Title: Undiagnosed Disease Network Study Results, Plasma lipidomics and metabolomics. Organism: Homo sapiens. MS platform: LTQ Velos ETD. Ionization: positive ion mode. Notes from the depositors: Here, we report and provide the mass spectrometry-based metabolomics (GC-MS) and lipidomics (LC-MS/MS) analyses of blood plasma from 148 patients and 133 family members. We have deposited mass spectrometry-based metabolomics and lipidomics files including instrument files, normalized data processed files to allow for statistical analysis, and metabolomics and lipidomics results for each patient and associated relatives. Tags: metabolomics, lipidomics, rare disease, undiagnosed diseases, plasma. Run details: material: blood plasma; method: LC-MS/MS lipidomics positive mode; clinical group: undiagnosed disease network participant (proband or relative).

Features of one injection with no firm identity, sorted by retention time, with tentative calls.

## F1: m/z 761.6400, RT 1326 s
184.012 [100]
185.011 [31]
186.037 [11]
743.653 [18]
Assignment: Ion formula probably C43H88N2O6P+. What was isolated is the M+2 isotope of that ion.

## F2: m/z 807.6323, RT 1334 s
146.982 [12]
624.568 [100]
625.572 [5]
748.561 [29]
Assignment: A weak lead: SM 40:2;O2, C45H89N2O6P, [M+Na]+.
Assigned peaks: 146.982: C2H5NaO4P+; 748.561: C42H80NNaO6P+

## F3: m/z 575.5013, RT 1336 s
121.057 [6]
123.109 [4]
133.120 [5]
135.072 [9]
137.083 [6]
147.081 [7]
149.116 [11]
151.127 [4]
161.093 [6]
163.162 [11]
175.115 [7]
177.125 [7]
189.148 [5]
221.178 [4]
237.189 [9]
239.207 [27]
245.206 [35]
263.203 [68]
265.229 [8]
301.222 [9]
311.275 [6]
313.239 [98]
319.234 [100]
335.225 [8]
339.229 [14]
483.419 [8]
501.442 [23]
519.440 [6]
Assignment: Ion formula probably C37H67O4+. This scan alone may not settle the call.

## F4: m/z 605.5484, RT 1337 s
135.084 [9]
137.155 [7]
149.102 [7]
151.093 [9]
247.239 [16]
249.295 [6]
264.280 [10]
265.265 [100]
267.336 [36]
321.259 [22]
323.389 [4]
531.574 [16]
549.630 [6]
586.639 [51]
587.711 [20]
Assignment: Ion formula probably C39H73O4+.

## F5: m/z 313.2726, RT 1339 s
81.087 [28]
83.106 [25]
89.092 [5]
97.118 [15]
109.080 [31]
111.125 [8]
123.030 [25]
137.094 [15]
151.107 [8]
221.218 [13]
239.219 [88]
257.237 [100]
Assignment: Composition C19H37O3+; not identified further. This scan alone may not settle the call. Some main peaks are unassigned, so the spectrum may be mixed.

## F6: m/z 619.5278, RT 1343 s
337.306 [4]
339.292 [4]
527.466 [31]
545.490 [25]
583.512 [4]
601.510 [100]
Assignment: Composition C39H71O5+; not identified further. This scan alone may not settle the call.

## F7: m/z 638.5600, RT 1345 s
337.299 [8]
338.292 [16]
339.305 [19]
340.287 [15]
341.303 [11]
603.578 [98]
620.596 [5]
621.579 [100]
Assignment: Ion formula probably C39H74NO5+. What was isolated is the M+2 isotope of that ion.

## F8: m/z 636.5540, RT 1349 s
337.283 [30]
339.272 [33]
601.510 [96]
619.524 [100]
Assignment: Composition C39H74NO5+; not identified further. This scan alone may not settle the call.

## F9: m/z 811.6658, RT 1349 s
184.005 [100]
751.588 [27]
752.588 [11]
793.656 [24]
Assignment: Ion formula probably C47H92N2O6P+. Some main peaks are unassigned, so the spectrum may be mixed.

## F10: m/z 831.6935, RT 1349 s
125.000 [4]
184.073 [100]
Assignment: Likely formula C47H95N2O7P ([M+H]+, ion C47H96N2O7P+).
Assigned peaks: 125.000: C2H6O4P+; 184.073: C5H15NO4P+

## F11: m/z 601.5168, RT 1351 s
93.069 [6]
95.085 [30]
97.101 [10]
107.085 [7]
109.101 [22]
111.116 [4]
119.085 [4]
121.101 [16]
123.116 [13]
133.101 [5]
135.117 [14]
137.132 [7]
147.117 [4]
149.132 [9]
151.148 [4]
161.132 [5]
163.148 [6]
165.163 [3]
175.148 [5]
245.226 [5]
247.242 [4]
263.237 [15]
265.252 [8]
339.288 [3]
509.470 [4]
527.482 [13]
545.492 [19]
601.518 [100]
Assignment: Ion formula probably C39H69O4+.
Assigned peaks: 93.069: C7H9+; 95.085: C7H11+; 97.101: C7H13+; 107.085: C8H11+; 109.101: C8H13+; 111.116: C8H15+; 119.085: C9H11+; 121.101: C9H13+; 123.116: C9H15+; 133.101: C10H13+; 135.117: C10H15+; 137.132: C10H17+; 147.117: C11H15+; 149.132: C11H17+; 151.148: C11H19+; 161.132: C12H17+; 163.148: C12H19+; 165.163: C12H21+; 175.148: C13H19+; 245.226: C18H29+; 247.242: C18H31+; 263.237: C18H31O+; 265.252: C18H33O+; 339.288: C21H39O3+; 509.470: C36H61O+; 527.482: C36H63O2+; 545.492: C36H65O3+; 601.518: precursor

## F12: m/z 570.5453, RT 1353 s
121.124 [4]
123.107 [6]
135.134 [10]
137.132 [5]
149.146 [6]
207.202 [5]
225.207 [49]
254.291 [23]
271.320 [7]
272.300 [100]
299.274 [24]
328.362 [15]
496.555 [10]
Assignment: Ion formula probably C35H72NO4+. This scan alone may not settle the call.

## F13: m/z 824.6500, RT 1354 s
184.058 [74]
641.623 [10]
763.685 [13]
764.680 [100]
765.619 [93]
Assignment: Ion formula probably C48H91NO7P+. This scan alone may not settle the call.

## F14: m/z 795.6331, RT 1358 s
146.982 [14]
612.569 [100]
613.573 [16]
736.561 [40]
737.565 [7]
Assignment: Likely formula C44H89N2O6P ([M+Na]+, ion C44H89N2NaO6P+). Likely class: Sphingolipids.
Assigned peaks: 146.982: C2H5NaO4P+; 736.561: C41H80NNaO6P+

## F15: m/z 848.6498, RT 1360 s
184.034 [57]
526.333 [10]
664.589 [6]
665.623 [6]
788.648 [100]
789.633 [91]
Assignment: Ion formula probably C50H91NO7P+. This scan alone may not settle the call.

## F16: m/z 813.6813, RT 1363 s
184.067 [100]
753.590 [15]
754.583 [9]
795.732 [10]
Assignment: Ion formula probably C47H94N2O6P+. This scan alone may not settle the call. Some main peaks are unassigned, so the spectrum may be mixed.

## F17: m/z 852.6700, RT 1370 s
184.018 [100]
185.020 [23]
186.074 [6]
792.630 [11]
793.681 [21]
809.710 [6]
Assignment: Ion formula probably C50H93NO7P+. What was isolated is the M+2 isotope of that ion.

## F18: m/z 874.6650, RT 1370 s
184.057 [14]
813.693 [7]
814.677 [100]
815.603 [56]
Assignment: Ion formula probably C52H93NO7P+. This scan alone may not settle the call.

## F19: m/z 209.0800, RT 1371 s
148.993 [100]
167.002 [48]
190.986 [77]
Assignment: Ion formula probably C11H13O4+. This scan alone may not settle the call. Some main peaks are unassigned, so the spectrum may be mixed.
